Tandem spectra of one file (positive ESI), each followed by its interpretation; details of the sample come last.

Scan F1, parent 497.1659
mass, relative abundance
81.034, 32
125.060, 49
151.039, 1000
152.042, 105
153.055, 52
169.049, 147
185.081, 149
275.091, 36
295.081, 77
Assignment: Tentatively COc1cc(C(=O)OCC2OC(Oc3cc(OC)c(OC)c(OC)c3)C(O)C(O)C2O)ccc1O or a related isomer (C23H28O12, [M+H]+). Likely class: Tannins. Confidence 0.53. Retention time: 3.0 min.
Ranked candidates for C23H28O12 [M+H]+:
COc1cc(C(=O)OCC2OC(Oc3cc(OC)c(OC)c(OC)c3)C(O)C(O)C2O)ccc1O 0.53
other 0.47
Peak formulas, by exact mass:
125.060 C7H9O2+
151.039 C8H7O3+
153.055 C8H9O3+
169.049 C8H9O4+
185.081 C9H13O4+
295.081 C14H15O7+

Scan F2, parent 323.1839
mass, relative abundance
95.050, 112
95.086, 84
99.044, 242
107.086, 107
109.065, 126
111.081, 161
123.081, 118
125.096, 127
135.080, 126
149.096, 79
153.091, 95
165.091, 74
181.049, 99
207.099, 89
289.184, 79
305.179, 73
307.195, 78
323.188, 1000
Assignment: Small ions: 111.081 C7H11O+, 109.065 C7H9O+, 107.086 C8H11+, 99.044 C5H7O2+, 95.086 C7H11+, 95.050 C6H7O+. Tentative formulas, best first: C18H27O5+, score 0.30. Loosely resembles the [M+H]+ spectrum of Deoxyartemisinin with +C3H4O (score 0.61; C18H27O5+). Retention time: 3.0 min.

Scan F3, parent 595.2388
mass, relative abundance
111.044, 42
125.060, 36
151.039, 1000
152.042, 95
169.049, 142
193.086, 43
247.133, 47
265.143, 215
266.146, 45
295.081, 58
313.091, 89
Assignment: Ion formula probably C29H39O13+. Confidence 0.81. Retention time: 3.0 min.
Peak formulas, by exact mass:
111.044 C6H7O2+
151.039 C8H7O3+
169.049 C8H9O4+
193.086 C11H13O3+
247.133 C15H19O3+
265.143 C15H21O4+
295.081 C14H15O7+
313.091 C14H17O8+

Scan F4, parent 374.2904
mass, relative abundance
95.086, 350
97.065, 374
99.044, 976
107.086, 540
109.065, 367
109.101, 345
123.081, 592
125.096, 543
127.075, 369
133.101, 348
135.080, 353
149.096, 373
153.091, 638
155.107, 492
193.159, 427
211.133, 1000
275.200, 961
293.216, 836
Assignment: Ion formula probably C20H40NO5+. This spectrum alone may not be enough to confirm it. Confidence 0.59. Retention time: 3.0 min.
Peak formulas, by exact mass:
95.086 C7H11+
97.065 C6H9O+
99.044 C5H7O2+
107.086 C8H11+
109.065 C7H9O+
109.101 C8H13+
127.075 C7H11O2+
155.107 C9H15O2+
193.159 C13H21O+
275.200 C18H27O2+ (C2H13NO3 lost)

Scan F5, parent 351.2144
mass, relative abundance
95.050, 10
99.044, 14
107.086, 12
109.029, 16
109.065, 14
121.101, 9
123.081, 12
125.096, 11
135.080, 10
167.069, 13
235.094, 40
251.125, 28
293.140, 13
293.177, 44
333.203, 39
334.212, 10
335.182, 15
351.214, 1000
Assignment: Ion formula probably C18H32NaO5+. Confidence 0.61. Retention time: 3.0 min.
Peak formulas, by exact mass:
95.050 C6H7O+
99.044 C5H7O2+
107.086 C8H11+
109.029 C6H5O2+
109.065 C7H9O+
167.069 C9H11O3+
235.094 C11H16NaO4+
251.125 C12H20NaO4+
333.203 C18H30NaO4+ (H2O lost)
335.182 C17H28NaO5+ (CH4 lost)
351.214 C18H32NaO5+ precursor

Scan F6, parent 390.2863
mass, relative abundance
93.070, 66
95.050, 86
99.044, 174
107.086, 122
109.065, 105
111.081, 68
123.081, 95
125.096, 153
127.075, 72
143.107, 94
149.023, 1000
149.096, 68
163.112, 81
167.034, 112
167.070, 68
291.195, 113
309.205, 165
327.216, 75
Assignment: Small ions: 163.112 C11H15O+, 143.107 C8H15O2+, 127.075 C7H11O2+, 111.081 C7H11O+, 109.065 C7H9O+, 107.086 C8H11+, 99.044 C5H7O2+, 95.050 C6H7O+, 93.070 C7H9+. Retention time: 3.0 min.

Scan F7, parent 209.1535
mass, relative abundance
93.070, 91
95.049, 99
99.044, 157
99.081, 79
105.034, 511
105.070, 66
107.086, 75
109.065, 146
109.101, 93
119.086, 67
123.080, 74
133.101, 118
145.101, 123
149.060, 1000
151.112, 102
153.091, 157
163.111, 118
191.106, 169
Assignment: Ion C13H21O2+, likely [M+H]+ of C13H20O2; structure open. This scan alone may not settle the call. Confidence 0.85. Retention time: 3.1 min.
Peak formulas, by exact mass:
93.070 C7H9+
95.049 C6H7O+
99.044 C5H7O2+
99.081 C6H11O+
105.034 C7H5O+
105.070 C8H9+
107.086 C8H11+
109.065 C7H9O+
109.101 C8H13+
119.086 C9H11+ (C4H10O2 lost)
145.101 C11H13+ (C2H8O2 lost)
151.112 C10H15O+ (C3H6O lost)
163.111 C11H15O+ (C2H6O lost)

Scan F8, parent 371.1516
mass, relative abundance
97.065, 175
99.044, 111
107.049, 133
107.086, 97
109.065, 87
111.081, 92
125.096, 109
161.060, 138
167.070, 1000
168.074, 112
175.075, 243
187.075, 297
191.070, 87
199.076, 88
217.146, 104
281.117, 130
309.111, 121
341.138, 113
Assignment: Tentative formulas, best first: C21H24ClN2O2+, score 0.52. The first would be C21H23ClN2O2 as [M+H]+. Assuming C21H24ClN2O2+: fragments: 199.076 C13H11O2+, 187.075 C12H11O2+, 175.075 C11H11O2+, 161.060 C10H9O2+, 111.081 C7H11O+, 109.065 C7H9O+, 107.086 C8H11+, 107.049 C7H7O+, 99.044 C5H7O2+, 97.065 C6H9O+. Retention time: 3.1 min.

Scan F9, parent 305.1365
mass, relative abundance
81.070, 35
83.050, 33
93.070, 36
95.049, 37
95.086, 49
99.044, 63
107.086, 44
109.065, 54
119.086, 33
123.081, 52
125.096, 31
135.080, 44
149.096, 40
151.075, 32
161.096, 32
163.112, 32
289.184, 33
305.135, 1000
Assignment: Ion C15H22NaO5+, likely [M+Na]+ of C15H22O5; structure open. This scan alone may not settle the call. Confidence 0.81. Retention time: 3.1 min.
Peak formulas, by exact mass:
81.070 C6H9+
83.050 C5H7O+
93.070 C7H9+
95.049 C6H7O+
95.086 C7H11+
99.044 C5H7O2+
107.086 C8H11+
109.065 C7H9O+
119.086 C9H11+
151.075 C9H11O2+
161.096 C11H13O+
163.112 C11H15O+
305.135 C15H22NaO5+ precursor

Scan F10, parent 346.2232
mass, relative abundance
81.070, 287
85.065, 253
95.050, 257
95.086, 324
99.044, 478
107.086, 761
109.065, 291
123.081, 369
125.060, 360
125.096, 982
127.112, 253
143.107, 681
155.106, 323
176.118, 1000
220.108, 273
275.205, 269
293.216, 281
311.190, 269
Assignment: Ion formula probably C17H32NO6+. Confidence 0.74. Retention time: 3.1 min.
Peak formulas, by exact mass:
81.070 C6H9+
85.065 C5H9O+
95.050 C6H7O+
95.086 C7H11+
99.044 C5H7O2+
107.086 C8H11+
109.065 C7H9O+
125.060 C7H9O2+
127.112 C8H15O+
143.107 C8H15O2+
155.106 C9H15O2+

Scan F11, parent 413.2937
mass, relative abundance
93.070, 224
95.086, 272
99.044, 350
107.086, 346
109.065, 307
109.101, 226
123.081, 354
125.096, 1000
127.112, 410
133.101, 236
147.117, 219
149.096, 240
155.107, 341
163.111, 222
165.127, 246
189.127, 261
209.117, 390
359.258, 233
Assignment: Small ions: 165.127 C11H17O+, 155.107 C9H15O2+, 147.117 C11H15+, 127.112 C8H15O+, 109.101 C8H13+, 109.065 C7H9O+, 107.086 C8H11+, 99.044 C5H7O2+, 95.086 C7H11+, 93.070 C7H9+. Retention time: 3.1 min.

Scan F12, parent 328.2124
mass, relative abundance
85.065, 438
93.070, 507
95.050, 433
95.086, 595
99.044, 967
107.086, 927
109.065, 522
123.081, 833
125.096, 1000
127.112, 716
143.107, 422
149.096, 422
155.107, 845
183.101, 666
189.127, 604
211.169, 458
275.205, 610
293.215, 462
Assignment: Ion formula probably C17H30NO5+. Possibly formed in the source. Confidence 0.65. Retention time: 3.1 min.
Peak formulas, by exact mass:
85.065 C5H9O+
93.070 C7H9+
95.050 C6H7O+
95.086 C7H11+
99.044 C5H7O2+
107.086 C8H11+
109.065 C7H9O+
127.112 C8H15O+
143.107 C8H15O2+
155.107 C9H15O2+
183.101 C10H15O3+
211.169 C13H23O2+

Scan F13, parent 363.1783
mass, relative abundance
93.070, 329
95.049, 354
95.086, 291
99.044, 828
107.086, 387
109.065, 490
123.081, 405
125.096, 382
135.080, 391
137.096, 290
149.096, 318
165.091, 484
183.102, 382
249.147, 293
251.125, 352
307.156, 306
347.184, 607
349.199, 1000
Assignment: Ion formula probably C20H27O6+. Confidence 0.75. Retention time: 3.2 min.
Peak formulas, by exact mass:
93.070 C7H9+
95.049 C6H7O+
95.086 C7H11+
99.044 C5H7O2+
107.086 C8H11+
109.065 C7H9O+
137.096 C9H13O+
165.091 C10H13O2+
183.102 C10H15O3+

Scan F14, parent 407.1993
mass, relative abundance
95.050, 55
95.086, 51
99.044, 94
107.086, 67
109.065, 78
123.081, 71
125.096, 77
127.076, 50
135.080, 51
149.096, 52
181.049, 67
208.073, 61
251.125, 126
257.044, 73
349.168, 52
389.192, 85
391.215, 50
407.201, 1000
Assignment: Small ions: 127.076 C7H11O2+, 109.065 C7H9O+, 107.086 C8H11+, 99.044 C5H7O2+, 95.086 C7H11+, 95.050 C6H7O+. Retention time: 3.2 min.

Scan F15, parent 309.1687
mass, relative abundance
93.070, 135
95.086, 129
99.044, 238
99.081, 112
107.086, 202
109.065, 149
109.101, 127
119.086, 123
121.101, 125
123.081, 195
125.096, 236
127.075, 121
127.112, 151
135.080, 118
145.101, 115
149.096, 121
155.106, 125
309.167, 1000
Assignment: Tentative formulas, best first: C17H25O5+, score 0.83. Assuming C17H25O5+: fragment formulas: 155.106 C9H15O2+, 145.101 C11H13+, 127.112 C8H15O+, 127.075 C7H11O2+, 119.086 C9H11+, 109.101 C8H13+, 109.065 C7H9O+, 107.086 C8H11+, 99.081 C6H11O+, 99.044 C5H7O2+, 95.086 C7H11+, 93.070 C7H9+. Retention time: 3.2 min.

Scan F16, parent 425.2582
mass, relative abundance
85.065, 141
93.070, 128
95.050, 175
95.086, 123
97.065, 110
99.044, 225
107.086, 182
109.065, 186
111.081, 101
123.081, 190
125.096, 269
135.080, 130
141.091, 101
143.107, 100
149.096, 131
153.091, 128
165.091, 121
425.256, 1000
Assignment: Small ions: 143.107 C8H15O2+, 141.091 C8H13O2+, 111.081 C7H11O+, 109.065 C7H9O+, 107.086 C8H11+, 99.044 C5H7O2+, 97.065 C6H9O+, 95.086 C7H11+, 95.050 C6H7O+, 93.070 C7H9+, 85.065 C5H9O+. Tentative formulas, best first: C21H37N4O3S+, score 0.27. Retention time: 3.2 min.

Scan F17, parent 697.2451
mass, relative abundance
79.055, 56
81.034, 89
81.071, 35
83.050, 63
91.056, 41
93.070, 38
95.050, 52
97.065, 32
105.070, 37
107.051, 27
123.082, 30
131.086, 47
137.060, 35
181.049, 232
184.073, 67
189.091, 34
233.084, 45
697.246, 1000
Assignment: Tentatively COc1cc(CC(CO)C(CO)Cc2ccc(OC3OC(COC(=O)c4ccc(O)c(OC)c4)C(O)C(O)C3O)c(OC)c2)ccc1O or a related isomer (C34H42O14, [M+Na]+). Another ion of the same compound would help confirm this. Confidence 0.52. Retention time: 3.2 min.
Peak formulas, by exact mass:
79.055 C6H7+
81.034 C5H5O+
83.050 C5H7O+
93.070 C7H9+
95.050 C6H7O+
97.065 C6H9O+
105.070 C8H9+
131.086 C10H11+
137.060 C8H9O2+
181.049 C9H9O4+
184.073 C9H12O4+•
189.091 C12H13O2+
697.246 C34H42NaO14+ precursor

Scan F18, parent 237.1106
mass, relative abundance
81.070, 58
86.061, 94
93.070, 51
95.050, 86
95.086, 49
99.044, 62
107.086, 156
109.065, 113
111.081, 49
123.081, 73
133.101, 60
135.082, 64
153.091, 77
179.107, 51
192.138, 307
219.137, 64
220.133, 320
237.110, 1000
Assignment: Small ions: 111.081 C7H11O+, 109.065 C7H9O+, 107.086 C8H11+, 99.044 C5H7O2+, 95.086 C7H11+, 95.050 C6H7O+, 93.070 C7H9+, 86.061 C4H8NO+, 81.070 C6H9+. Retention time: 3.2 min.

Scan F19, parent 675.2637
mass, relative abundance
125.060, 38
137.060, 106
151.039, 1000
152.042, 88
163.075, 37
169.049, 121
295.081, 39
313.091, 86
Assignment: Tentatively COc1cc(CC(CO)C(CO)Cc2ccc(OC3OC(COC(=O)c4ccc(O)c(OC)c4)C(O)C(O)C3O)c(OC)c2)ccc1O or a related isomer (C34H42O14, [M+H]+). Confidence 0.52. Retention time: 3.2 min.
Ranked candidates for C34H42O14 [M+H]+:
COc1cc(CC(CO)C(CO)Cc2ccc(OC3OC(COC(=O)c4ccc(O)c(OC)c4)C(O)C(O)C3O)c(OC)c2)ccc1O 0.41
other 0.59
Peak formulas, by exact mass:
137.060 C8H9O2+
151.039 C8H7O3+
169.049 C8H9O4+
313.091 C14H17O8+

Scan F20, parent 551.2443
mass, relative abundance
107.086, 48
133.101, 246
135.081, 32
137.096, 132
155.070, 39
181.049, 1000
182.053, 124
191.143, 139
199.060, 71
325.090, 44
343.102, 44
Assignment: Small ions: 137.096 C9H13O+. Tentative formulas, best first: C23H39N2O13+, score 0.47. Retention time: 3.3 min.

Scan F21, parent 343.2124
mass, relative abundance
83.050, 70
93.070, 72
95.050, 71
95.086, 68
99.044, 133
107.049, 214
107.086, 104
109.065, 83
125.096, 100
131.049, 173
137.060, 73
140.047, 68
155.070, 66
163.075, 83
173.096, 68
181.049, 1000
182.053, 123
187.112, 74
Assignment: Ion formula probably C18H31O6+. This scan alone may not settle the call. Confidence 0.74. Retention time: 3.3 min.
Peak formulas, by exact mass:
83.050 C5H7O+
93.070 C7H9+
95.050 C6H7O+
95.086 C7H11+
99.044 C5H7O2+
107.049 C7H7O+
107.086 C8H11+
109.065 C7H9O+
131.049 C9H7O+
137.060 C8H9O2+
155.070 C8H11O3+
163.075 C10H11O2+
173.096 C12H13O+
181.049 C9H9O4+
187.112 C13H15O+

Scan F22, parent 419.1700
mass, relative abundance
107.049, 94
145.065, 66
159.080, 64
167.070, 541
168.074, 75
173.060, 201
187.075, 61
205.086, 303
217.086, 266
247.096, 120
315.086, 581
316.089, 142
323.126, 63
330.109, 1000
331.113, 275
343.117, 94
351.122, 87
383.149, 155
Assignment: [M+H]+ of C22H26O8; probably syringaresinol, COc1cc(C2OCC3C(c4cc(OC)c(O)c(OC)c4)OCC23)cc(OC)c1O or a near isomer. Confidence 0.80. Retention time: 3.3 min.
Ranked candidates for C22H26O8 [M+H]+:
syringaresinol, COc1cc(C2OCC3C(c4cc(OC)c(O)c(OC)c4)OCC23)cc(OC)c1O 0.33
other 0.67
Peak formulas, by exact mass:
107.049 C7H7O+
145.065 C10H9O+
159.080 C11H11O+
167.070 C9H11O3+
173.060 C11H9O2+
187.075 C12H11O2+
205.086 C12H13O3+
217.086 C13H13O3+
247.096 C14H15O4+
315.086 C17H15O6+
323.126 C20H19O4+ (C2H8O4 lost)
330.109 C18H18O6+•
343.117 C19H19O6+ (C3H8O2 lost)
351.122 C21H19O5+ (CH8O3 lost)
383.149 C22H23O6+ (2 H2O lost)

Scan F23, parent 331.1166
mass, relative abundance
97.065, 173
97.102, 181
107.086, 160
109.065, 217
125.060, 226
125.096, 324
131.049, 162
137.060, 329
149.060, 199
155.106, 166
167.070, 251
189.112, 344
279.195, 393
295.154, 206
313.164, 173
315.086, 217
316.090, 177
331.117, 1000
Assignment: Ion formula probably C18H19O6+. This scan alone may not settle the call. Confidence 0.87. Retention time: 3.3 min.
Peak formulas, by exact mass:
97.065 C6H9O+
97.102 C7H13+
107.086 C8H11+
109.065 C7H9O+
125.060 C7H9O2+
131.049 C9H7O+
137.060 C8H9O2+
149.060 C9H9O2+
167.070 C9H11O3+
315.086 C17H15O6+ (CH4 lost)
331.117 C18H19O6+ precursor

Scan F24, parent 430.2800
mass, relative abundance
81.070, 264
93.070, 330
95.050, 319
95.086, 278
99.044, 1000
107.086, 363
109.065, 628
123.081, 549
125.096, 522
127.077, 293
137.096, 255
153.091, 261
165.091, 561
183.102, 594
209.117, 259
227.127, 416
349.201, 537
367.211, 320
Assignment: Composition C22H40NO7+; not identified further. This scan alone may not settle the call. Confidence 0.90. Retention time: 3.4 min.
Peak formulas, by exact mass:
81.070 C6H9+
93.070 C7H9+
95.050 C6H7O+
95.086 C7H11+
99.044 C5H7O2+
107.086 C8H11+
109.065 C7H9O+
137.096 C9H13O+
165.091 C10H13O2+
183.102 C10H15O3+
209.117 C12H17O3+
227.127 C12H19O4+
349.201 C20H29O5+ (C2H11NO2 lost)
367.211 C20H31O6+ (C2H9NO lost)

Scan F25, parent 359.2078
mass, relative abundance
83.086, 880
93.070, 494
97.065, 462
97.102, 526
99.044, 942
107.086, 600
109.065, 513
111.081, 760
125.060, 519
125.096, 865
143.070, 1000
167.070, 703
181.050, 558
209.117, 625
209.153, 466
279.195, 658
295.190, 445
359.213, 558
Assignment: Small ions: 143.070 C7H11O3+, 125.060 C7H9O2+, 111.081 C7H11O+, 109.065 C7H9O+, 107.086 C8H11+, 99.044 C5H7O2+, 97.102 C7H13+, 97.065 C6H9O+, 93.070 C7H9+, 83.086 C6H11+. Tentative formulas, best first: C19H27N4O3+, score 0.27. Retention time: 3.4 min.

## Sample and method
Listed for the study as a whole: Homo sapiens, environmental samples
Mass spectrometer: Orbitrap (Q-Exactive)
Preparation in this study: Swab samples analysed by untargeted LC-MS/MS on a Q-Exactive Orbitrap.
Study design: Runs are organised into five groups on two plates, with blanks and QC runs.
Material: swab
